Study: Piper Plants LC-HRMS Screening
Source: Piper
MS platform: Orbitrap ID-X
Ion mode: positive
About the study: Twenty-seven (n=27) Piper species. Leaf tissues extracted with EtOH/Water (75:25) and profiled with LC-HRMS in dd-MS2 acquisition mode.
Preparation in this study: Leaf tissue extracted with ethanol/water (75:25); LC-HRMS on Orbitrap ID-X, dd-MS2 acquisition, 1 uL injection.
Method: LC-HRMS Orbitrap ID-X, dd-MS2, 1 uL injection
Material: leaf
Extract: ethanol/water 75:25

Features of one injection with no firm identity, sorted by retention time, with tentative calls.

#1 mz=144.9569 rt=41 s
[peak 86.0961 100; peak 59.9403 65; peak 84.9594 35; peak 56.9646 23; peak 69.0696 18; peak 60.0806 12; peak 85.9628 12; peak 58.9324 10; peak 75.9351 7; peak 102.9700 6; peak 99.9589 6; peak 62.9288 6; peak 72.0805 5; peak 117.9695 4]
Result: Reads as inorganic or metal-containing ion. (p = 0.80)

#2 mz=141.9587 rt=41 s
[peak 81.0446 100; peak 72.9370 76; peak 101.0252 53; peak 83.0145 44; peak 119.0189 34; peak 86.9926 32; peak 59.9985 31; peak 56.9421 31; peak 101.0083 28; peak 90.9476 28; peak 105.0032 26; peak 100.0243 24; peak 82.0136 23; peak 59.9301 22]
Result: Reads as iron adduct ion (FeC3H4NO2+). A better scan would help confirm this. (p = 0.92)

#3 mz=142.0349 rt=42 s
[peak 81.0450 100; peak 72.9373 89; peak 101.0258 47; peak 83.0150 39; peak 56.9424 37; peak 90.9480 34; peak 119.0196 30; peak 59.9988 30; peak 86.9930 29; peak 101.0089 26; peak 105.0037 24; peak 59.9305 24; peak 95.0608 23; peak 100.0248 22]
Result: Precursor loses C2H2O to 100.0248.

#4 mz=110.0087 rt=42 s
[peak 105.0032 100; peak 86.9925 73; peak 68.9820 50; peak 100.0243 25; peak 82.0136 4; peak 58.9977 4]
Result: Reads as magnesium adduct ion (MgC3H4NO2+). (p = 0.97)

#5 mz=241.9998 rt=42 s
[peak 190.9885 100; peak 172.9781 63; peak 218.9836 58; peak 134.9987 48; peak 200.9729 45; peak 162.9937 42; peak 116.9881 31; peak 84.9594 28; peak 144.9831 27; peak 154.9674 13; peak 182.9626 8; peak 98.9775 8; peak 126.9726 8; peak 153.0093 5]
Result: Ion formula probably C13H5ClNO2+. This ion alone may not settle the call.

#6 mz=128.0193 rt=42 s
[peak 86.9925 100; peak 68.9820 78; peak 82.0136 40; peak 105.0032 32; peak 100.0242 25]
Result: Reads as magnesium adduct ion (MgC3H6NO3+). (p = 0.82)

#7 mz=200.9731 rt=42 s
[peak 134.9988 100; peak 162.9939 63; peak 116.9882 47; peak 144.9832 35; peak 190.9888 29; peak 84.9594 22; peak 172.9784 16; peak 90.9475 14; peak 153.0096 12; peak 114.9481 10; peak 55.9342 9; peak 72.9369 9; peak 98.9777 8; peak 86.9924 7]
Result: Ion formula probably C11H2ClO2+. Some main peaks are unassigned, so the spectrum may be mixed.

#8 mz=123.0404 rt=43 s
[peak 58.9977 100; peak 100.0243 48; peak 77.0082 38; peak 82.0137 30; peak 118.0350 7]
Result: Reads as magnesium adduct ion (MgC4H7N2O+). (p = 0.57)

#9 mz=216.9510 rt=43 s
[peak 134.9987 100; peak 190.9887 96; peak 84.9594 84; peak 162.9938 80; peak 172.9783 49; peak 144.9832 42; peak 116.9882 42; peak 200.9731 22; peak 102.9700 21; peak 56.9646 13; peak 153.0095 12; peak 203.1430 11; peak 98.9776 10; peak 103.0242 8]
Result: Unknown.

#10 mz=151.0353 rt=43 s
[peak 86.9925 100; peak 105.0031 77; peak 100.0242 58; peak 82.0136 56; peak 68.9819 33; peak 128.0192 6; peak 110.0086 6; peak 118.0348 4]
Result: Reads as magnesium adduct ion (MgC5H7N2O2+). (p = 0.59)

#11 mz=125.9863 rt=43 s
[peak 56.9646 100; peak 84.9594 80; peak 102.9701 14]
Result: Reads as inorganic or metal-containing ion. (p = 0.80)

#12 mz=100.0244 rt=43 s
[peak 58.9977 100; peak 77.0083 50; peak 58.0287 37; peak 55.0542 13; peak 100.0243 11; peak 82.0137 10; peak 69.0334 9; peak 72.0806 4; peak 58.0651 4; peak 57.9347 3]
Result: Unknown.

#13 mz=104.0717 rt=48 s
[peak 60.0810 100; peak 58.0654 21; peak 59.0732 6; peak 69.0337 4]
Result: Precursor loses CO2 to 60.0810, CH2O2 to 58.0654. Low-mass fragments fit 60.0810 C3H10N+, 58.0654 C3H8N+.

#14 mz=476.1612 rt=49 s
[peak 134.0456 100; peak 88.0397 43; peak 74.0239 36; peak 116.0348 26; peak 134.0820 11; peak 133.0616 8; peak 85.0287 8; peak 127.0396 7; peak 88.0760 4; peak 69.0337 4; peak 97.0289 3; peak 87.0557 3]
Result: Low-mass fragments fit 134.0456 C5H4N5+, 88.0397 C3H6NO2+, 85.0287 C4H5O2+, 74.0239 C2H4NO2+.

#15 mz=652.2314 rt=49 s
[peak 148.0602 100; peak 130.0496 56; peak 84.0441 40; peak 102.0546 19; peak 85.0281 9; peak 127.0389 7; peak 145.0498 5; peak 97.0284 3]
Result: Low-mass fragments fit 148.0602 C5H10NO4+, 130.0496 C5H8NO3+, 127.0389 C6H7O3+, 102.0546 C4H8NO2+, 85.0281 C4H5O2+, 84.0441 C4H6NO+. Possible markers: 84.0441 (glutamate or glutamine fragment).

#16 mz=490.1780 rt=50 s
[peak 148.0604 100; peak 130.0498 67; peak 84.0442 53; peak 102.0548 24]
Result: Reads as magnesium adduct ion (MgC17H30N4O11+). (p = 0.56)

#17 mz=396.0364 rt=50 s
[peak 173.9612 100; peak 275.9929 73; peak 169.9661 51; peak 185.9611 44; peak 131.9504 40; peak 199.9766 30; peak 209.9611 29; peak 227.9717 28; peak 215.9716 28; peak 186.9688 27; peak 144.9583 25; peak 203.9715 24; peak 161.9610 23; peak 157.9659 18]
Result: Reads as inorganic or metal-containing ion. (p = 0.80)

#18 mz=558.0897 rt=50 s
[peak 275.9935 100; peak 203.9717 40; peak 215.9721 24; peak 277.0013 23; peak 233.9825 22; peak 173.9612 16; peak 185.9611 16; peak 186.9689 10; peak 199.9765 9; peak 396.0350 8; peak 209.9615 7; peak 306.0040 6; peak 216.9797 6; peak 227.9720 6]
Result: Reads as inorganic or metal-containing ion. (p = 0.80)

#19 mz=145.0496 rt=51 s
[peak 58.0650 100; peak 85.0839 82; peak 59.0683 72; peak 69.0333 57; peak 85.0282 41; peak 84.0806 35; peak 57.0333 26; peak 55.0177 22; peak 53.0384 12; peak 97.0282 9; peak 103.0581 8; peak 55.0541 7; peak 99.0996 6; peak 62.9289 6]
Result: Precursor loses C2H4O2 to 85.0282. Low-mass fragments fit 97.0282 C5H5O2+, 85.0282 C4H5O2+, 69.0333 C4H5O+, 57.0333 C3H5O+, 55.0541 C4H7+, 55.0177 C3H3O+, 53.0384 C4H5+.

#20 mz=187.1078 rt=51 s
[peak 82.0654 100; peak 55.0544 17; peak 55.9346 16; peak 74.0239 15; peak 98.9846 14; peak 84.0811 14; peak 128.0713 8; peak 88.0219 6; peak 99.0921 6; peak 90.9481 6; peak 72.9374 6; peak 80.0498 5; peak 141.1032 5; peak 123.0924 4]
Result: C8H15N2O3+; most likely C8H14N2O3 as [M+H]+. No structure assigned. (p = 0.85).
Fragment ions: 55.0544 C4H7+; 74.0239 C2H4NO2+; 80.0498 C5H6N+; 82.0654 C5H8N+; 84.0811 C5H10N+; 99.0921 C5H11N2+; 123.0924 C7H11N2+; 128.0713 C6H10NO2+

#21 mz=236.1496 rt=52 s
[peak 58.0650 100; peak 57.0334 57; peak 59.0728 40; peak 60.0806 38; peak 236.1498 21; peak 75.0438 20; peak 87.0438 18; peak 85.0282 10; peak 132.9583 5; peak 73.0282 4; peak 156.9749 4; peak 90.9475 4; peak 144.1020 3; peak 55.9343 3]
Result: Likely C[N+](C)(C)C(CCOCC(O)CO)C(=O)[O-] (C10H21NO5, [M+H]+). Likely class: Carboxylic acids and derivatives. (p = 0.75).
Possible structures for C10H21NO5 [M+H]+ (probability): 0.75 C[N+](C)(C)C(CCOCC(O)CO)C(=O)[O-]; 0.25 other
Fragment ions: 57.0334 C3H5O+; 58.0650 C3H8N+; 60.0806 C3H10N+ protonated trimethylamine; 73.0282 C3H5O2+; 75.0438 C3H7O2+; 85.0282 C4H5O2+; 87.0438 C4H7O2+; 236.1498 precursor

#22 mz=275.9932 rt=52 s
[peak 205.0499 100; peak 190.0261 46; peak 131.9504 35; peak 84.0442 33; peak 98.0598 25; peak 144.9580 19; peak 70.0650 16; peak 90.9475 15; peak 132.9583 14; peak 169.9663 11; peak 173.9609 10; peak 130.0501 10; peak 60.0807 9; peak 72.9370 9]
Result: Reads as iron adduct ion (FeC9H11NO4Na+). (p = 0.81)

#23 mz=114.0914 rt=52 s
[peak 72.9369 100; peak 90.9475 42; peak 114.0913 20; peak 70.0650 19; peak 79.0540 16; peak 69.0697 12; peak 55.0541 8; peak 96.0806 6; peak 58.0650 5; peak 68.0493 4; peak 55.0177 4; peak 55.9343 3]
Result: C6H12NO+; most likely C6H11NO as [M+H]+. No structure assigned. Some main peaks are unassigned, so the spectrum may be mixed.

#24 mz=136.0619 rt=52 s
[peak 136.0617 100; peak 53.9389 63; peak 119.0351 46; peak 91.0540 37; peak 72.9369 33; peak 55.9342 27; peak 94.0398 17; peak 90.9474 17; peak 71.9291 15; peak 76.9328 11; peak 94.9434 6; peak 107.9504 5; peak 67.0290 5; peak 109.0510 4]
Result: Composition C5H6N5+; not identified further. A better scan would help confirm this. Some main peaks are unassigned, so the spectrum may be mixed.

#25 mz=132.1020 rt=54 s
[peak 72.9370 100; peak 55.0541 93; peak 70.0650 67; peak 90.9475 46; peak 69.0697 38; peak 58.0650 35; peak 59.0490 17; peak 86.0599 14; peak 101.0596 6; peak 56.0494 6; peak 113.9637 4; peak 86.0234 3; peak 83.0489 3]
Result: C6H14NO2+; most likely C6H13NO2 as [M+H]+. No structure assigned. Likely class: Carboxylic acids and derivatives. (p = 0.75).
Possible structures for C6H13NO2 [M+H]+ (probability): 0.30 Leucine, CC(C)CC(N)C(=O)O; 0.03 Isoleucine, CCC(C)C(N)C(=O)O; 0.67 other
Fragment ions: 55.0541 C4H7+; 56.0494 C3H6N+; 58.0650 C3H8N+; 59.0490 C3H7O+; 69.0697 C5H9+; 70.0650 C4H8N+; 86.0599 C4H8NO+; 101.0596 C5H9O2+

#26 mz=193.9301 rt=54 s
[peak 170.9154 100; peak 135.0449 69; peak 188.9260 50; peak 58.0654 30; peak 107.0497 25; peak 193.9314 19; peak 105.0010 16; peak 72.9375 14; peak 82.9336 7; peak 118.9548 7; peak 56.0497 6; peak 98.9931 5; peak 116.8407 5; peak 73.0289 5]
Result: Unassigned.

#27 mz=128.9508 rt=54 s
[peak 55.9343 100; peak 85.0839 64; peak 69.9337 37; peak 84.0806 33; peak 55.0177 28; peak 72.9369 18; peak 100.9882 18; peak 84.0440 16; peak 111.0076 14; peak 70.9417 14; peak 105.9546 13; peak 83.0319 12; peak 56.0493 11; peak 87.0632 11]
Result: Reads as iron adduct ion (FeC2H3NO2+). (p = 0.97)

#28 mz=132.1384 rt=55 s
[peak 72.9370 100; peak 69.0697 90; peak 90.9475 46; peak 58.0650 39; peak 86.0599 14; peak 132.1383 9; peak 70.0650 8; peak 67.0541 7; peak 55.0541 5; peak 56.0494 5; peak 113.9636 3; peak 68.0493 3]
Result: Ion formula probably C7H18NO+. Some main peaks are unassigned, so the spectrum may be mixed.

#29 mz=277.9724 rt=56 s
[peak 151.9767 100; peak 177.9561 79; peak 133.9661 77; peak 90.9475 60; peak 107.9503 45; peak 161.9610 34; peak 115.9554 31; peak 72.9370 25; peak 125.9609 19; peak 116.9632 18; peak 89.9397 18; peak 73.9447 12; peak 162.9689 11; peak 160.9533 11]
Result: Reads as inorganic or metal-containing ion. (p = 0.80)
